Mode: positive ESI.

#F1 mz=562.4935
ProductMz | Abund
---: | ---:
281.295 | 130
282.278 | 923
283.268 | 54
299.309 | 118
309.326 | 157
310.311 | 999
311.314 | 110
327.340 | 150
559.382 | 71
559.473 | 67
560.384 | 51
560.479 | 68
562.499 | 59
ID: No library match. Formula candidates: C34H64N3O3+ 0.26. Eluted at 9.0 min.

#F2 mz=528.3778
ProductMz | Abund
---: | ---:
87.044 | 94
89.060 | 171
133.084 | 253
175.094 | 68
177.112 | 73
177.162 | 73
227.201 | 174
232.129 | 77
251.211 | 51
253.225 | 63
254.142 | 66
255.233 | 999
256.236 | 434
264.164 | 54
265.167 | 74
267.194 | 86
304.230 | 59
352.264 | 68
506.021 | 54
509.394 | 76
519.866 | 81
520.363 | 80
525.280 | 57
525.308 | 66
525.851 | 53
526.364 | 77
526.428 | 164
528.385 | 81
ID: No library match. Formula: undetermined. Low-mass fragments fit 89.060 C4H9O2+, 87.044 C4H7O2+. Eluted at 6.7 min.

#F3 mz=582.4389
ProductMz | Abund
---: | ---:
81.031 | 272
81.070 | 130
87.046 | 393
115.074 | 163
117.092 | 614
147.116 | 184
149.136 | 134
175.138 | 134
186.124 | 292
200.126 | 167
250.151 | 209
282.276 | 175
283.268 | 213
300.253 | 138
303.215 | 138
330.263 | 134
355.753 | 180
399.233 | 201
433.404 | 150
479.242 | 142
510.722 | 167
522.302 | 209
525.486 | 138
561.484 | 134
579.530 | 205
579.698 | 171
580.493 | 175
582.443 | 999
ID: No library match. Formula: undetermined. Low-mass fragments fit 147.116 C11H15+, 117.092 C6H13O2+, 81.070 C6H9+. Eluted at 9.2 min.

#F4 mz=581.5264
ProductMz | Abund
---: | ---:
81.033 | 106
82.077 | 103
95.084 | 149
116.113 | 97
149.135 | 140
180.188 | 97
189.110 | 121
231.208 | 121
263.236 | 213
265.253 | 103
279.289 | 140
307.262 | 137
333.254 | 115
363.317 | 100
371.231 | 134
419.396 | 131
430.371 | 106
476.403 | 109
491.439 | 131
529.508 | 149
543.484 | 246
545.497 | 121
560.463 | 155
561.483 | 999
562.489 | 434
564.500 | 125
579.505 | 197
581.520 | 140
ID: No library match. Formula: undetermined. Neutral losses: NH3 to 564.500. Eluted at 8.9 min.

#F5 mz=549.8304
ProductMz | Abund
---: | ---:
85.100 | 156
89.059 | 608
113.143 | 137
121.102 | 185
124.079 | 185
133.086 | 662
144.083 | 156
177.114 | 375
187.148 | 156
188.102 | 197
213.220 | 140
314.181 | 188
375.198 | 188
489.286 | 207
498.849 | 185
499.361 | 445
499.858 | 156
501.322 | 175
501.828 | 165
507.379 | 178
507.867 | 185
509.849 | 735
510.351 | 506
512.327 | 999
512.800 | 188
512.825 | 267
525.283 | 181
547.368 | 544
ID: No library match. Formula: undetermined. Neutral losses: CH4S to 501.828. Low-mass fragments fit 89.059 C4H9O2+. Eluted at 6.0 min.

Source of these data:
Sample origin: Homo sapiens
Acquired on: maXis
Study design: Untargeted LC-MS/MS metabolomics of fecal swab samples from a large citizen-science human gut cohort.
Material: feces
Clinical group: unhealthy (not otherwise specified)
Extract: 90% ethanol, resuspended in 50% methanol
Title: AmericanGut3K dataset
